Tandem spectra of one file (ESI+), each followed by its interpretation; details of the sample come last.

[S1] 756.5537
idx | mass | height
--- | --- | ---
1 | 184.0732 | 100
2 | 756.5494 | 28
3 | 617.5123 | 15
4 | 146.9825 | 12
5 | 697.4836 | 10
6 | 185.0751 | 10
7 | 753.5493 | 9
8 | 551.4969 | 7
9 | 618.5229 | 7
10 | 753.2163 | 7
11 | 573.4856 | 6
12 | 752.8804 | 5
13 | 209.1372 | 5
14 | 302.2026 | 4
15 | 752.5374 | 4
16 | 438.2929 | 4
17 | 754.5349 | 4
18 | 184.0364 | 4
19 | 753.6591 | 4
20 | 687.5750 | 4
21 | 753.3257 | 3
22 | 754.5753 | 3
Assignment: Probably PC 34:3, C42H78NO8P, as [M+H]+. Estimated probability 0.81. tR 14.2 min.
Assigned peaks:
  756.5494 precursor
  618.5229 C35H73NO5P+
  617.5123 C39H69O5+
  573.4856 C37H65O4+
  209.1372 C9H21O5+
  184.0732 C5H15NO4P+

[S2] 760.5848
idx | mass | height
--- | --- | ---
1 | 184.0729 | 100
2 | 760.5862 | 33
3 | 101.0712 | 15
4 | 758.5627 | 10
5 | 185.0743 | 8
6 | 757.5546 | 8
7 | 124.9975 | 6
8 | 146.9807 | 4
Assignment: C42H83NO8P+; most likely C42H82NO8P as [M+H]+. No structure assigned. A better scan would help confirm this. Estimated probability 0.92. tR 12.9 min.
Assigned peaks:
  760.5862 precursor
  184.0729 C5H15NO4P+

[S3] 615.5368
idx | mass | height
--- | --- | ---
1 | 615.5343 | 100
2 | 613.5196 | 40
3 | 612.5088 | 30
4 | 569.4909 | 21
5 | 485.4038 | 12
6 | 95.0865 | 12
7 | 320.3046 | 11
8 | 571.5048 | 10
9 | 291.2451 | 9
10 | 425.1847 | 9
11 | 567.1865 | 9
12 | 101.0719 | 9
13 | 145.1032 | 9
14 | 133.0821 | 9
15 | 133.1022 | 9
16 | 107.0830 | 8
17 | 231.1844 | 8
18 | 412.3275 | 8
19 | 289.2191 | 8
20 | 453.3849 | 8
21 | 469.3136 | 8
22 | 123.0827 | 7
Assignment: Best ion formula, uncertain: C40H71O4+. A better scan would help confirm this. tR 14.1 min.

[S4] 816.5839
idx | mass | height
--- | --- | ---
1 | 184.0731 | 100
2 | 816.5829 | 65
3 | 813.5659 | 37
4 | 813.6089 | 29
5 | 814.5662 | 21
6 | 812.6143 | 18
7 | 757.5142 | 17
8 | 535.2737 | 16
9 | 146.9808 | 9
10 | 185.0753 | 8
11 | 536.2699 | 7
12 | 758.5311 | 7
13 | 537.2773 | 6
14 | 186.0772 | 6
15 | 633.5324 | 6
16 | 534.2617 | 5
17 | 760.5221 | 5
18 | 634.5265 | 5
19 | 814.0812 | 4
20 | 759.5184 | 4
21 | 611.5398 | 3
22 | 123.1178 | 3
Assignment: Composition C46H84NNaO7P+; not identified further. This ion alone may not settle the call. tR 12.4 min.

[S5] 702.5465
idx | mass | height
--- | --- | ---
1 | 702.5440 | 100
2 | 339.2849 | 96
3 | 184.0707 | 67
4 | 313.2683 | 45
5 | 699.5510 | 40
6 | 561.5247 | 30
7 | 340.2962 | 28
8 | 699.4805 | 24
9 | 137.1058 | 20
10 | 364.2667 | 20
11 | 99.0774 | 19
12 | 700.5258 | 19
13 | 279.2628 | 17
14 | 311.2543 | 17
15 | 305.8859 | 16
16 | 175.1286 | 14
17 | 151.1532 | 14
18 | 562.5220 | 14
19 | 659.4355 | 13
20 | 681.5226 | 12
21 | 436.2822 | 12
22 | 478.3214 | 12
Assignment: Best ion formula, uncertain: C39H77NO7P+. A better scan would help confirm this. tR 13.0 min.

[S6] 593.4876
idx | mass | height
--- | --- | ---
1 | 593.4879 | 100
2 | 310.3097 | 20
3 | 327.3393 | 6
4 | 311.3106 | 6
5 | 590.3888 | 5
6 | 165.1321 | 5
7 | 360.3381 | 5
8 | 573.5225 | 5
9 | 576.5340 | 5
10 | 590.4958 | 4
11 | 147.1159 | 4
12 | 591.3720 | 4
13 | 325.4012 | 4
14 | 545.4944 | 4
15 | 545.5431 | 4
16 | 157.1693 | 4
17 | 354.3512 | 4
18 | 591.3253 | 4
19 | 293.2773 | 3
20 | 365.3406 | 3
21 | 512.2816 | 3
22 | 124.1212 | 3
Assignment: By mass alone: 157.1693 C9H21N2+, 147.1159 C11H15+. tR 13.6 min.

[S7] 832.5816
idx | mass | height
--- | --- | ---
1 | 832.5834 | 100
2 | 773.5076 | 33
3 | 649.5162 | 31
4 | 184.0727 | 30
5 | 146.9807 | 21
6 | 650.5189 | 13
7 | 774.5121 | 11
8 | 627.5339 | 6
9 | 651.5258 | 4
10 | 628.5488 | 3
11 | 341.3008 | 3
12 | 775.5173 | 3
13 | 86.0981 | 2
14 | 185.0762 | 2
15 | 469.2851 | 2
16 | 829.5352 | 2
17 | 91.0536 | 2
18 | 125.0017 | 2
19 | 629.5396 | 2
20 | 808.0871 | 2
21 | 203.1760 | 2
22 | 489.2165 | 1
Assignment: Best ion formula, uncertain: C46H84NNaO8P+. Estimated probability 0.61. tR 12.9 min.
Assigned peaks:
  832.5834 precursor
  773.5076 C43H75NaO8P+ (C3H9N lost)
  469.2851 C27H43NaO3P+
  146.9807 C2H5NaO4P+
  91.0536 C7H7+

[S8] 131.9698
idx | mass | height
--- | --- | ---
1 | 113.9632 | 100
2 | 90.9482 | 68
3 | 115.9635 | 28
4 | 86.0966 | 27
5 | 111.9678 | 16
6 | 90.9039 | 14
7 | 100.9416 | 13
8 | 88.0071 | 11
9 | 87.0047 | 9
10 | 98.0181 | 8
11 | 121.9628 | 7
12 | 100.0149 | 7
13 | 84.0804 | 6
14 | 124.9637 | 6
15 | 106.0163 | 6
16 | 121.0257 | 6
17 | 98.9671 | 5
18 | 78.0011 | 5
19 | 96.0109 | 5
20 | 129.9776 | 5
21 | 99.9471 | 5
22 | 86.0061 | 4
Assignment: Likely inorganic or metal-containing ion. Estimated probability 0.65. tR 15.0 min.

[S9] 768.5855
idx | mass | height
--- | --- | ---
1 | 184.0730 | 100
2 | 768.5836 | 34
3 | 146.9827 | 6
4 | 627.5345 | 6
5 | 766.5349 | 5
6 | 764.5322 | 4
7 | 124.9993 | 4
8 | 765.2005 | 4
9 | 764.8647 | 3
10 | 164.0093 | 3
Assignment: Probably PC O-36:4, C44H82NO7P, as [M+H]+. Estimated probability 0.90. tR 12.4 min.
Assigned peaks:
  768.5836 precursor
  627.5345 C41H71O4+
  184.0730 C5H15NO4P+
  124.9993 C2H6O4P+

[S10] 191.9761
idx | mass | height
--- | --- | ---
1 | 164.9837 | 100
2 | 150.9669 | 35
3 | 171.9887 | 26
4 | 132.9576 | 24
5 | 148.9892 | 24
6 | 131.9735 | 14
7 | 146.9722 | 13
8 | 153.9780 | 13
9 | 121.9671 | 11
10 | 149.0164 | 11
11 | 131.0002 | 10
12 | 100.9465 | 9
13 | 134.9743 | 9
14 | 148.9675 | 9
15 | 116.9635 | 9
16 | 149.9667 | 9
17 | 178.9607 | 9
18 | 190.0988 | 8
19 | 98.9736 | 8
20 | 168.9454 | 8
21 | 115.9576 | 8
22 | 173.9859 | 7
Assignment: Likely inorganic or metal-containing ion. Estimated probability 0.65. tR 15.0 min.

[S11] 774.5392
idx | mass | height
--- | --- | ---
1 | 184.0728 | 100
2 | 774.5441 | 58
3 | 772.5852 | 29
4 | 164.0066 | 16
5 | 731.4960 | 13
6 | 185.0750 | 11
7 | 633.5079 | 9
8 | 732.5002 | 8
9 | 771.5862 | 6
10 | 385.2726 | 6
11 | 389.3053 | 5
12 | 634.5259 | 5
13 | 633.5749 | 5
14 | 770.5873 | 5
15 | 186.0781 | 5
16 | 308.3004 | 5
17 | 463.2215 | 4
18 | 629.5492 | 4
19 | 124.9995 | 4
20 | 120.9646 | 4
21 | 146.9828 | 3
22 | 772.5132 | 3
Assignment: Best ion formula, uncertain: C45H77NO7P+. tR 12.3 min.
Assigned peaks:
  774.5441 precursor
  731.4960 C43H72O7P+ (C2H5N lost)
  463.2215 C25H36O6P+
  389.3053 C25H41O3+
  184.0728 C5H15NO4P+

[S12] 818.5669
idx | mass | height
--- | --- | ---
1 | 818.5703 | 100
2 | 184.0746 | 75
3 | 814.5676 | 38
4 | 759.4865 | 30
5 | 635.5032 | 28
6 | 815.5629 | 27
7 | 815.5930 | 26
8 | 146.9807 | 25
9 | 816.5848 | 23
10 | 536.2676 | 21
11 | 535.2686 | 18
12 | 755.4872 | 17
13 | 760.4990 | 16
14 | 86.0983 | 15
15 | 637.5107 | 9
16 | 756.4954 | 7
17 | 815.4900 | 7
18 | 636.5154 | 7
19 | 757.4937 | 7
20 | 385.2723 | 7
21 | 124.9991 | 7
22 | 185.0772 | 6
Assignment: Best ion formula, uncertain: C47H81NO8P+. tR 12.1 min.

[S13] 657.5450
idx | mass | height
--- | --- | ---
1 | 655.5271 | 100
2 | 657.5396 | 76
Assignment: Likely inorganic or metal-containing ion. Estimated probability 0.80. tR 12.8 min.

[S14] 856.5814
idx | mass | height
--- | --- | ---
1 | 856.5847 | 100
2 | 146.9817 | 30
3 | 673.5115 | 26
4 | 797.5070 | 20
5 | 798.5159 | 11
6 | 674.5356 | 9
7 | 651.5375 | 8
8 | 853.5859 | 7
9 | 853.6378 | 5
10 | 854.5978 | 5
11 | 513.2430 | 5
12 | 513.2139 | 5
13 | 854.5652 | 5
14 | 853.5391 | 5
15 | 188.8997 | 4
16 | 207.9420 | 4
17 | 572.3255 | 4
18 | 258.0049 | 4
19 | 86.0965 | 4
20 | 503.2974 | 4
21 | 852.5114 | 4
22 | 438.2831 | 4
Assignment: A weak lead: PC 40:6, C48H84NO8P, [M+Na]+. Estimated probability 0.60. tR 12.5 min.
Assigned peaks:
  856.5847 precursor
  798.5159 C45H76NaO8P+•
  797.5070 C45H75NaO8P+ (C3H9N lost)
  572.3255 C31H50NaO6P+•
  258.0049 C11H8NaO4P+•
  146.9817 C2H5NaO4P+
  86.0965 C5H12N+

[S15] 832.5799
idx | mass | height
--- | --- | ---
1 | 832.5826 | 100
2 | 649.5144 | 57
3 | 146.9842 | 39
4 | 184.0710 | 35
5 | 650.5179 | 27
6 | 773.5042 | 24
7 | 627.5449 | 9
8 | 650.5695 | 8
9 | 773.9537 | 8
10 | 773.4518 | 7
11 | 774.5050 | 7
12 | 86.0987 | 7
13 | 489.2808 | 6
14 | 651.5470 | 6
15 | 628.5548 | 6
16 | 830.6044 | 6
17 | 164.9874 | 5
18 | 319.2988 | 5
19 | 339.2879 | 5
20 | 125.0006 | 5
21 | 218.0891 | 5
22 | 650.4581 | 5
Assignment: Probably PC 38:4, C46H84NO8P, as [M+Na]+. Estimated probability 0.75. tR 13.6 min.
Assigned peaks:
  832.5826 precursor
  773.5042 C43H75NaO8P+ (C3H9N lost)
  319.2988 C22H39O+
  146.9842 C4H4O4P+

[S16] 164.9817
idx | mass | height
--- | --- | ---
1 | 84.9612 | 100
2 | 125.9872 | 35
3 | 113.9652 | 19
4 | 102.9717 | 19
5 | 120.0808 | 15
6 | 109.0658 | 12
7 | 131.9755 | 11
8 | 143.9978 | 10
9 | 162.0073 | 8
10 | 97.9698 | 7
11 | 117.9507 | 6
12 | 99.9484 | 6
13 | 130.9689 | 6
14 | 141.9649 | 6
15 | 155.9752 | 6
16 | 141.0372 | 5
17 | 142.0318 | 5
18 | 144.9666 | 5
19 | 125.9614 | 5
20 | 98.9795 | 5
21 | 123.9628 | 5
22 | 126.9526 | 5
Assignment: Likely inorganic or metal-containing ion. Estimated probability 0.65. tR 15.0 min.

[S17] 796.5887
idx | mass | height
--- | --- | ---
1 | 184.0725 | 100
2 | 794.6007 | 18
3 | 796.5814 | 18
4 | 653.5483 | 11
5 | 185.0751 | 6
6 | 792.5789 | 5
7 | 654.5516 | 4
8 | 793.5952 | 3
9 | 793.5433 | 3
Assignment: C45H83NO8P+; most likely C45H82NO8P as [M+H]+. No structure assigned. Likely class: Glycerophospholipids. Estimated probability 0.83. tR 12.3 min.
Assigned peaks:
  796.5814 precursor
  184.0725 C5H15NO4P+

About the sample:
Source: Mus musculus
Instrument: maXis
Preparation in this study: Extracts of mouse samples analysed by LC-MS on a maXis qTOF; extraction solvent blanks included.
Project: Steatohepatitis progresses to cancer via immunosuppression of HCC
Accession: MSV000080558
